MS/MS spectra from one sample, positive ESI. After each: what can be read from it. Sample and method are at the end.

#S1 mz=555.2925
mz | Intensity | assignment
57.0705 | 46 | C4H9+
71.0858 | 28 | C5H11+
81.0699 | 13 | C6H9+
83.0852 | 12 | C6H11+
85.1012 | 17 | C6H13+
95.0852 | 21 | C7H11+
98.9839 | 75 | H4O4P+
109.1007 | 11 | C8H13+
155.0093 | 100 | C3H8O5P+
313.2712 | 9 | C19H37O3+
Interpretation: Probably LPI 16:0, C25H49O12P, as [M+H-H2O]+. A better scan would help confirm this. Eluted at 45.5 min.

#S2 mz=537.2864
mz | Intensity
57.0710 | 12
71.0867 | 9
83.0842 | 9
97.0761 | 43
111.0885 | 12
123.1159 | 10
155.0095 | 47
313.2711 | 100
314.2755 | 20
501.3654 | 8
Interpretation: Low-mass fragments fit 123.1159 C9H15+, 97.0761 C5H9N2+, 83.0842 C6H11+. No confident formula. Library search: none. Eluted at 45.5 min.

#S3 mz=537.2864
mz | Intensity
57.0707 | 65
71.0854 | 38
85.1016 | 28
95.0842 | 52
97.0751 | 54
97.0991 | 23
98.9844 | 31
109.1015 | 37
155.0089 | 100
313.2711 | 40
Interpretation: Low-mass fragments fit 109.1015 C8H13+, 97.0751 C5H9N2+, 85.1016 C6H13+, 71.0854 C5H11+, 57.0707 C4H9+. No confident formula. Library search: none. Eluted at 45.5 min.

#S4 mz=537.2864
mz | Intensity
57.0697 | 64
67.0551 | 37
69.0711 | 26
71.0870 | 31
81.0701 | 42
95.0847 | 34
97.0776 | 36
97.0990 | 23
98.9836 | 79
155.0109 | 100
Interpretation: Low-mass fragments fit 95.0847 C7H11+, 81.0701 C6H9+, 67.0551 C5H7+, 57.0697 C4H9+. No confident formula. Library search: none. Eluted at 45.5 min.

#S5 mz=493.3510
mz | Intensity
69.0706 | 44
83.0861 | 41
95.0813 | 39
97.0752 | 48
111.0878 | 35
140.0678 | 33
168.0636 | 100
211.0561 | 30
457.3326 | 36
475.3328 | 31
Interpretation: Low-mass fragments fit 97.0752 C5H9N2+, 83.0861 C6H11+, 69.0706 C5H9+. No confident formula. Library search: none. Eluted at 45.5 min.

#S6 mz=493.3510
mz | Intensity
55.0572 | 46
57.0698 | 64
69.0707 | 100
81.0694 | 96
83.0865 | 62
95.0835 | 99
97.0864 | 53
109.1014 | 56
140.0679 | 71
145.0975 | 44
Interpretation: Tentative composition C29H49O6+. Some main peaks are unassigned, so the spectrum may be mixed. Eluted at 45.5 min.

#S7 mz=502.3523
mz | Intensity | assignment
59.0619 | 18 | 
83.0831 | 16 | 
95.0839 | 24 | C7H11+
161.1316 | 61 | C12H17+
173.1306 | 100 | C13H17+
199.1430 | 15 | 
255.2050 | 18 | 
395.2907 | 32 | C27H39O2+ (C3H9NO3 lost)
409.2673 | 30 | 
502.3486 | 25 | C30H48NO5+ (precursor)
Interpretation: Tentative composition C30H48NO5+. Eluted at 45.5 min.

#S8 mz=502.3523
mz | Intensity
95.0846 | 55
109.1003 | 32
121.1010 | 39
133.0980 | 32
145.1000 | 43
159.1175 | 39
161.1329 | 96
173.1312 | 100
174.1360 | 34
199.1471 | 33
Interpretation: Low-mass fragments fit 161.1329 C12H17+, 121.1010 C9H13+, 109.1003 C8H13+. No confident formula. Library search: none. Eluted at 45.5 min.

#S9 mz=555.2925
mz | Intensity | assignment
57.0706 | 8 | C4H9+
71.0862 | 6 | C5H11+
95.0859 | 7 | C7H11+
98.9837 | 7 | H4O4P+
155.0090 | 100 | C3H8O5P+
239.2360 | 11 | C16H31O+
313.2728 | 88 | C19H37O3+
314.2747 | 17 | 
317.0617 | 9 | C9H18O10P+
393.2375 | 10 | C19H38O6P+ (C6H10O5 lost)
Interpretation: Probably LPI 16:0, C25H49O12P, as [M+H-H2O]+. Eluted at 45.6 min.

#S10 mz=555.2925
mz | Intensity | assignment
57.0705 | 20 | C4H9+
71.0860 | 15 | C5H11+
81.0693 | 9 | C6H9+
83.0852 | 9 | C6H11+
85.1011 | 10 | C6H13+
95.0854 | 13 | C7H11+
98.9839 | 24 | H4O4P+
109.1000 | 8 | C8H13+
155.0095 | 100 | C3H8O5P+
313.2718 | 31 | C19H37O3+
Interpretation: A weak lead: LPI 16:0, C25H49O12P, [M+H-H2O]+. Eluted at 45.6 min.

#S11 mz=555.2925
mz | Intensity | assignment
57.0700 | 46 | C4H9+
71.0855 | 30 | C5H11+
81.0695 | 14 | C6H9+
83.0861 | 9 | C6H11+
85.1015 | 15 | C6H13+
95.0855 | 22 | C7H11+
98.9841 | 74 | H4O4P+
109.1006 | 11 | C8H13+
155.0088 | 100 | C3H8O5P+
313.2733 | 9 | C19H37O3+
Interpretation: Probably LPI 16:0, C25H49O12P, as [M+H-H2O]+. A better scan would help confirm this. Eluted at 45.6 min.

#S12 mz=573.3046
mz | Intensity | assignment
57.0700 | 13 | C4H9+
71.0854 | 8 | C5H11+
81.0692 | 7 | C6H9+
83.0842 | 7 | C6H11+
85.1010 | 7 | C6H13+
95.0858 | 9 | C7H11+
98.9849 | 8 | H4O4P+
155.0085 | 29 | C3H8O5P+
313.2716 | 100 | C19H37O3+
314.2761 | 22 | 
Interpretation: Probably LPI 16:0, C25H49O12P, as [M+H]+. Eluted at 45.6 min.

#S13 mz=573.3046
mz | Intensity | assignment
57.0702 | 83 | C4H9+
71.0859 | 60 | C5H11+
81.0693 | 33 | C6H9+
85.1003 | 34 | C6H13+
95.0850 | 39 | C7H11+
98.9848 | 55 | H4O4P+
109.1007 | 23 | C8H13+
155.0084 | 50 | C3H8O5P+
313.2710 | 100 | C19H37O3+
314.2756 | 22 | 
Interpretation: Probably LPI 16:0, C25H49O12P, as [M+H]+. Eluted at 45.6 min.

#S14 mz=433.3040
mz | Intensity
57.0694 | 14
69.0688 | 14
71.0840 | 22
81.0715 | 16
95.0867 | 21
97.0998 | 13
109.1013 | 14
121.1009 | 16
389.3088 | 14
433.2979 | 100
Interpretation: Low-mass fragments fit 121.1009 C9H13+, 109.1013 C8H13+, 97.0998 C7H13+, 71.0840 C5H11+, 69.0688 C5H9+, 57.0694 C4H9+. No confident formula. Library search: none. Eluted at 45.6 min.

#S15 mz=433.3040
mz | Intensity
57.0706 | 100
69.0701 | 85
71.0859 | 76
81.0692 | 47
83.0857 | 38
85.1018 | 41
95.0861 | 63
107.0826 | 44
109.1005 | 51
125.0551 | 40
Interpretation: Low-mass fragments fit 109.1005 C8H13+, 95.0861 C7H11+, 85.1018 C6H13+, 83.0857 C6H11+, 81.0692 C6H9+, 71.0859 C5H11+, 69.0701 C5H9+, 57.0706 C4H9+. Candidate ion formulas, none certain: C25H41N2O4+ (score 0.43, explains 75%). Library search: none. Eluted at 45.6 min.

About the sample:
Sample origin: Sarcandra hainanensis
Instrument: 6520B Q-TOF LC/MS
Preparation in this study: Plant extract analysed by UPLC-MS/MS on an Agilent 6520B Q-TOF in positive mode, with separate acquisitions for precursor ranges 200-400, 400-600 and 600-1000.
Study design: UPLC-MS/MS profiling of a Sarcandra hainanensis plant extract to discover lindenane sesquiterpenoids. Runs differ only by the precursor m/z range acquired; there is no comparison between experimental groups.
Sample metadata: material: plant extract
Title: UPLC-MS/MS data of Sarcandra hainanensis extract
